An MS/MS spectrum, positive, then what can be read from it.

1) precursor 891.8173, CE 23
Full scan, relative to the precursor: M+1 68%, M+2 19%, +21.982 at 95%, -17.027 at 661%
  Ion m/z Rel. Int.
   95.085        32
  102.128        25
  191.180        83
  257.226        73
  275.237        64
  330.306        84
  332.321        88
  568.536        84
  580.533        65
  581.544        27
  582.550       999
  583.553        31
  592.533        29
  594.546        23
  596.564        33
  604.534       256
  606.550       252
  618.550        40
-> Tentative composition C56H108NO6+. What was isolated is the M+1 isotope of that ion. Retention 12.1 min.

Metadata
Sample origin: Homo sapiens
Instrument: Thermo Orbitrap Exploris 240
Study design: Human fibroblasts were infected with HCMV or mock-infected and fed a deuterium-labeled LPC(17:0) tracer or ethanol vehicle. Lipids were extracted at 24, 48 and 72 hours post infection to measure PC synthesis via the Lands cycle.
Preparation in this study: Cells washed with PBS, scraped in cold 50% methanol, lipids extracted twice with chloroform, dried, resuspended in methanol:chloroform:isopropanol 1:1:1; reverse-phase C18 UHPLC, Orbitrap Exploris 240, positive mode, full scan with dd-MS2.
Strain: HFF-hTERT fibroblasts
Treatment: mock infection
Time: 72 hours post infection
Material: cultured fibroblast cells
Project: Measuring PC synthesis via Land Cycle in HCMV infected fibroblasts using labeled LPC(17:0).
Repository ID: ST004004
